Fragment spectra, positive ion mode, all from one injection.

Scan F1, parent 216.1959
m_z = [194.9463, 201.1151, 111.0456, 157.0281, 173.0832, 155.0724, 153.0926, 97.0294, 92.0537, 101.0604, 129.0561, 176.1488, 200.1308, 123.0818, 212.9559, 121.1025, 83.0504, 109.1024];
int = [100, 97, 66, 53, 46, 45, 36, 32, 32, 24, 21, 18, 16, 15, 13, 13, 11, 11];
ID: Ion formula probably C12H26NO2+. A better scan would help confirm this. Some main peaks are unassigned, so the spectrum may be mixed. Observed at 3.2 min.

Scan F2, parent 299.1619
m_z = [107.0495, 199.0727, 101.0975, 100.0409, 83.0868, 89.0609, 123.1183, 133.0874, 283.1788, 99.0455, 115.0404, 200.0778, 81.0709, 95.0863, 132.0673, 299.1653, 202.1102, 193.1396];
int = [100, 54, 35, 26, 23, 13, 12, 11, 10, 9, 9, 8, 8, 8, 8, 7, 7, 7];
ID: Likely Bis(2-butoxyethyl) hydrogen phosphate, CCCCOCCOP(=O)(O)OCCOCCCC (C12H27O6P, [M+H]+). A better scan would help confirm this. Estimated probability 0.73. Observed at 3.2 min.
Peak formulas, by exact mass: 81.0709 C6H9+; 95.0863 C7H11+; 107.0495 C7H7O+; 199.0727 C6H16O5P+; 299.1653 precursor
Candidates for C12H27O6P [M+H]+, with the chance of each: Bis(2-butoxyethyl) hydrogen phosphate, CCCCOCCOP(=O)(O)OCCOCCCC, p=73%; something else, p=27%

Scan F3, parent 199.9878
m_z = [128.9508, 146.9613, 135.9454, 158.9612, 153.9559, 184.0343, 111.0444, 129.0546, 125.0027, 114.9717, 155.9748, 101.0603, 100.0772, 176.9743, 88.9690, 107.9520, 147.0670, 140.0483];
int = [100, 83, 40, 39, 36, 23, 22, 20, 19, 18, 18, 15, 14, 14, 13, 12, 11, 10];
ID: Reads as inorganic or metal-containing ion. Estimated probability 0.80. Observed at 3.2 min.

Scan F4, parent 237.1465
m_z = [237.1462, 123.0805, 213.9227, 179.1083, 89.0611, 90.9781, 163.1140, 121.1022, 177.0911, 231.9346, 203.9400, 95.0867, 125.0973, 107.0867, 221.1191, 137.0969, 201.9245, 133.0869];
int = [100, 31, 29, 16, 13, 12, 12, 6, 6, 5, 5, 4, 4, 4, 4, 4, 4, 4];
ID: Ion formula probably C12H22NaO3+. A better scan would help confirm this. Observed at 3.2 min.

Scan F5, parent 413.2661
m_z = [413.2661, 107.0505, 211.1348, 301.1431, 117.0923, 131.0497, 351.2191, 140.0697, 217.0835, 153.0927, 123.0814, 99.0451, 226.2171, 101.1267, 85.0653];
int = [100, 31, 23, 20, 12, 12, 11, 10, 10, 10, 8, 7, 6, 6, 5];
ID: The ion is C24H38NaO4+. A better scan would help confirm this. Observed at 3.3 min.

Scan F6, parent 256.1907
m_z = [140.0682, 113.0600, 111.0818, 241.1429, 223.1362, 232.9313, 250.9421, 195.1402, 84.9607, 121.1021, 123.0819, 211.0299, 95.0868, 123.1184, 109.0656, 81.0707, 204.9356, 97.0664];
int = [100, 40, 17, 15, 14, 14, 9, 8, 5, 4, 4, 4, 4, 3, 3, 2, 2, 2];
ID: Ion formula probably C14H26NO3+. Some main peaks are unassigned, so the spectrum may be mixed. Observed at 3.3 min.

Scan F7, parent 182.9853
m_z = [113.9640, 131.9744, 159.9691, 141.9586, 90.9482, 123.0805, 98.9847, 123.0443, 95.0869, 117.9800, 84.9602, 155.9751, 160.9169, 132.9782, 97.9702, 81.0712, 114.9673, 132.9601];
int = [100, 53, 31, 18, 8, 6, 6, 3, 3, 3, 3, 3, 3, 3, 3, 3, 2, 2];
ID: Reads as inorganic or metal-containing ion. Estimated probability 0.80. Observed at 3.3 min.

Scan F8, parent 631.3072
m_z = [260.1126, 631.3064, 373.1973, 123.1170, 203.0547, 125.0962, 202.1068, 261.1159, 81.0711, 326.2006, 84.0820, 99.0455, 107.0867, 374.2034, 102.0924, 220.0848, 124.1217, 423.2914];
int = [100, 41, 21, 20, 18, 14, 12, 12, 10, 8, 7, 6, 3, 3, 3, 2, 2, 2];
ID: Low-mass fragments fit 125.0962 C8H13O+, 123.1170 C9H15+. Formula: undetermined. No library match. Observed at 3.3 min.

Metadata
Listed for the study as a whole: Homo sapiens, environmental samples
Instrument: Orbitrap (Q-Exactive)
Study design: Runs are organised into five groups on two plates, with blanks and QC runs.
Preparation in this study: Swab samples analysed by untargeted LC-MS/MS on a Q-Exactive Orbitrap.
Sample: material: swab
Accession: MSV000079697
